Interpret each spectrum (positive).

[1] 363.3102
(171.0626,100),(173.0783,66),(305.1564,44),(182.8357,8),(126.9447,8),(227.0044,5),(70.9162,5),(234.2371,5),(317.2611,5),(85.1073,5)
Ion formula C20H43O5+; adduct and structure open. This scan alone may not settle the call. RT = 19.2 min

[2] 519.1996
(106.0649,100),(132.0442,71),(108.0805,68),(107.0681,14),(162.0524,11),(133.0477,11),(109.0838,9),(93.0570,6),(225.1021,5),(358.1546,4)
Peaks explained: 162.0524 C7H7F3N+, 132.0442 C8H6NO+, 108.0805 C7H10N+, 106.0649 C7H8N+. C29H26F3N4O2+; most likely C29H25F3N4O2 as [M+H]+. No structure assigned. Likely class: Benzene and substituted derivatives. RT = 19.1 min

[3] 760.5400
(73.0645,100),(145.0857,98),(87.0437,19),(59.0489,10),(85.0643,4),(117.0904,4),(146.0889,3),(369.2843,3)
Fragments with one fitting formula: 145.0857 C7H13O3+, 87.0437 C4H7O2+, 73.0645 C4H9O+, 59.0489 C3H7O+. RT = 19.0 min

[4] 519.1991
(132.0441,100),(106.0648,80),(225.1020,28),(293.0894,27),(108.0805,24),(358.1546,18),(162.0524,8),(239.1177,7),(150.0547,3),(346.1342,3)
C29H26F3N4O2+; most likely C29H25F3N4O2 as [M+H]+. No structure assigned. Likely class: Benzene and substituted derivatives. RT = 19.0 min

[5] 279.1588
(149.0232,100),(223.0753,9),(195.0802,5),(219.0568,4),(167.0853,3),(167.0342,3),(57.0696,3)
Tentatively Dibutyl phthalate, CCCCOC(=O)c1ccccc1C(=O)OCCCC or a related isomer (C16H22O4, [M+H]+). Likely class: Benzene and substituted derivatives. RT = 19.2 min.
Ranked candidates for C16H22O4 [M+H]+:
  Dibutyl phthalate, CCCCOC(=O)c1ccccc1C(=O)OCCCC: 50%
  Diisobutyl phthalate, CC(C)COC(=O)c1ccccc1C(=O)OCC(C)C: 7%
  MEHP, CCCCC(CC)COC(=O)c1ccccc1C(=O)O: 5%
  none of these: 38%

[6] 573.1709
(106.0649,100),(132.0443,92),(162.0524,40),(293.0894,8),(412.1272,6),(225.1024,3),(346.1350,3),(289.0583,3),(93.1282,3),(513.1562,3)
[M+H]+ of C29H22F6N4O2; best candidate, uncertain: O=C(Nc1ccc(Cc2ccc(NC(=O)Nc3ccccc3C(F)(F)F)cc2)cc1)Nc1ccccc1C(F)(F)F. RT = 19.5 min.
Ranked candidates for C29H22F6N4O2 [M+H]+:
  O=C(Nc1ccc(Cc2ccc(NC(=O)Nc3ccccc3C(F)(F)F)cc2)cc1)Nc1ccccc1C(F)(F)F: 56%
  O=C(Nc1ccc(Cc2ccc(NC(=O)Nc3cccc(C(F)(F)F)c3)cc2)cc1)Nc1cccc(C(F)(F)F)c1: 11%
  none of these: 33%

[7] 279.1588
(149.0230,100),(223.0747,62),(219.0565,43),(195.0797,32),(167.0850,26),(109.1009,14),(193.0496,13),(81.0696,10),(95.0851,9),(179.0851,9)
Fragments: 195.0797 C14H11O+, 149.0230 C8H5O3+. C16H23O4+; most likely C16H22O4 as [M+H]+. No structure assigned. Likely class: Benzene and substituted derivatives. RT = 19.3 min.
Ranked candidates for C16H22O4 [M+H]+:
  Dibutyl phthalate, CCCCOC(=O)c1ccccc1C(=O)OCCCC: 30%
  Diisobutyl phthalate, CC(C)COC(=O)c1ccccc1C(=O)OCC(C)C: 7%
  none of these: 63%

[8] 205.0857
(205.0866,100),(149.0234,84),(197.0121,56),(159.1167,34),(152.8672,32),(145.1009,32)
Tentative composition C12H13O3+. RT = 19.2 min

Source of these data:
Source given for the study: environmental samples
Instrument: Q Exactive
Preparation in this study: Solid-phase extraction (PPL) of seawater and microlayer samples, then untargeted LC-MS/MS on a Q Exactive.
Setting: seaspray mesocosm
Material: filter
Extract: solid-phase extraction (PPL)
Project: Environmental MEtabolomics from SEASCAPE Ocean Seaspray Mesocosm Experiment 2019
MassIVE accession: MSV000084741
